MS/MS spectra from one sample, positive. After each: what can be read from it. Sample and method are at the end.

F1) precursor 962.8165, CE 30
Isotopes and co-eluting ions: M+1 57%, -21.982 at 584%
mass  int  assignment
102.1278  100
119.0859  88  C9H11+
223.8869  51
530.9781  56
582.4874  52  C38H64NO3+
643.5674  88  C45H73NO+•
724.3969  53
Result: Tentative composition C62H108NO6+. It comes off at 1256 s.

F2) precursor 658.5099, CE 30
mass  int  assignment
88.1119  13
89.0596  77  C4H9O2+
90.9556  12
133.0855  100  C6H13O3+
177.1125  27  C8H17O4+
Result: Tentative composition C33H72NO11+. Likely class: Organooxygen compounds. It comes off at 1255 s.
Possible structures for C33H68O11 [M+NH4]+ (probability): C13-Alcohol-10-ethoxylate, CCCCCCCCCCCCCOCCOCCOCCOCCOCCOCCOCCOCCOCCOCCO (0.16) | something else (0.84)

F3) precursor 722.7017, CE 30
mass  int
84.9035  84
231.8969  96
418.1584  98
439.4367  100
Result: Tentative composition C46H92NO4+. This scan alone may not settle the call. Much of the strong signal is not assigned to this ion. It comes off at 1257 s.

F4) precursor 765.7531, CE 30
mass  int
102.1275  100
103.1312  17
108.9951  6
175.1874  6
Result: Tentative composition C49H98NO4+. The selected precursor is its M+1 isotope peak. The spectrum may be mixed. It comes off at 1257 s.

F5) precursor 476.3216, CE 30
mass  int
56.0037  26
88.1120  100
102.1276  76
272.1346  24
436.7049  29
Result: Fragments with one fitting formula: 102.1276 C6H16N+, 88.1120 C5H14N+. It comes off at 1257 s.

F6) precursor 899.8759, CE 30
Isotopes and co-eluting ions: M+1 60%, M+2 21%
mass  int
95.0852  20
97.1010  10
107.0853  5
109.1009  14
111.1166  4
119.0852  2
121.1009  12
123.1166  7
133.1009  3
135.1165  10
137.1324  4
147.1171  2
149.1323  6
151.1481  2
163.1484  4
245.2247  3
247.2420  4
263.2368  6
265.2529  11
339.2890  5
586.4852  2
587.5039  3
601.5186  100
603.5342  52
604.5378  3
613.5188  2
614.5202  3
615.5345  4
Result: Fragments with one fitting formula: 149.1323 C11H17+, 135.1165 C10H15+, 123.1166 C9H15+, 121.1009 C9H13+, 109.1009 C8H13+, 97.1010 C7H13+, 95.0852 C7H11+. It comes off at 1258 s.

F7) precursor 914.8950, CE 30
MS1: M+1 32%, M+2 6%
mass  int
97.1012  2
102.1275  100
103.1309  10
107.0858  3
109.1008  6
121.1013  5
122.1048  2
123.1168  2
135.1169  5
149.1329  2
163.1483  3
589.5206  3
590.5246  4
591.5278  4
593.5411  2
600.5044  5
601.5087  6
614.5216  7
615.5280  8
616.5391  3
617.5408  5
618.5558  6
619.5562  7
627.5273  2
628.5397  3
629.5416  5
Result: Fragments with one fitting formula: 121.1013 C9H13+, 109.1008 C8H13+, 102.1275 C6H16N+. It comes off at 1258 s.

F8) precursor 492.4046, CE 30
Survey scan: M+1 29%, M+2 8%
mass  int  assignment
61.0580  22
88.1121  41  C5H14N+
102.1274  100  C6H16N+
103.1307  24
104.8459  22
109.0246  21
481.4746  21
Result: Tentative composition C30H54NO4+. This scan alone may not settle the call. It comes off at 1257 s.

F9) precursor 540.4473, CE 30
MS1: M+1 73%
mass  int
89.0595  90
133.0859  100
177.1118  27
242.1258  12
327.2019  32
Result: Fragments with one fitting formula: 133.0859 C6H13O3+, 89.0595 C4H9O2+. Possible markers: 133.0859 (polyethylene glycol unit), 89.0595 (polyethylene glycol unit). It comes off at 1257 s.

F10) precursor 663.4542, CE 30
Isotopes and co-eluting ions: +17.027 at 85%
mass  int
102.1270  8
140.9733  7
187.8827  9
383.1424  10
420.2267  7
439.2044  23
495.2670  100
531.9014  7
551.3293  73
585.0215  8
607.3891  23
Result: [M+H]+ of C42H63O4P, probably Tris(2,4-di-tert-butylphenyl)phosphate, CC(C)(C)c1ccc(OP(=O)(Oc2ccc(C(C)(C)C)cc2C(C)(C)C)Oc2ccc(C(C)(C)C)cc2C(C)(C)C)c(C(C)(C)C)c1. It comes off at 1256 s.

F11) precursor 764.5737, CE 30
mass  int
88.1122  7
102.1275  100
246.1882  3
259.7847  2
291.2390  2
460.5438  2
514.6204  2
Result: Fragments with one fitting formula: 102.1275 C6H16N+, 88.1122 C5H14N+. The spectrum may be mixed. It comes off at 1255 s.

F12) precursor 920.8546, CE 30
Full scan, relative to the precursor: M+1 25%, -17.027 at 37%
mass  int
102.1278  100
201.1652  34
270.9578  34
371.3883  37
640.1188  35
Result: Tentative composition C58H112NO6+. The selected precursor is its M+2 isotope peak. It comes off at 1255 s.

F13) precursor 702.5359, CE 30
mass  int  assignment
89.0596  100  C4H9O2+
133.0855  94  C6H13O3+
177.1125  29  C8H17O4+
248.8244  17
366.6820  17
Result: C35H76NO12+; most likely C35H72O12 as [M+NH4]+. No structure assigned. Likely class: Organooxygen compounds. It comes off at 1257 s.
Possible structures for C35H72O12 [M+NH4]+ (probability): CCCCCCCCCCCCCOCCOCCOCCOCCOCCOCCOCCOCCOCCOCCOCCO (0.49) | CC(C)CCCCCCCCCCOCCOCCOCCOCCOCCOCCOCCOCCOCCOCCOCCO (0.03) | something else (0.48)

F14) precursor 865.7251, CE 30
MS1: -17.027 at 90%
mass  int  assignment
95.0855  5  C7H11+
575.5018  8  C37H67O4+
578.5135  7
597.4852  12
865.7271  100  C54H98NaO6+ (precursor)
Result: Tentative composition C54H98NaO6+. It comes off at 1257 s.

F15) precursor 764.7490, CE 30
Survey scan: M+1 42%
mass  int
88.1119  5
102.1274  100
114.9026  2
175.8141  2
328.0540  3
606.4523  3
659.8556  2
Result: Tentative composition C49H98NO4+. It comes off at 1256 s.

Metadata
Organism: Caenorhabditis elegans
Instrument: Thermo Orbitrap ID-X Tribrid
Study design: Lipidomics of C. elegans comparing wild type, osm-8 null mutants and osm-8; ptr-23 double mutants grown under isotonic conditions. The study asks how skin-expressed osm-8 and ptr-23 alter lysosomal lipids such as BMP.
Method: positive mode lipidomics, C18
Medium: NGM plates with OP50, 51 mM NaCl
Material: whole worms (day 1 adults)
Genotype: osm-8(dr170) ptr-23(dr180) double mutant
Time: day 1 adult
Title: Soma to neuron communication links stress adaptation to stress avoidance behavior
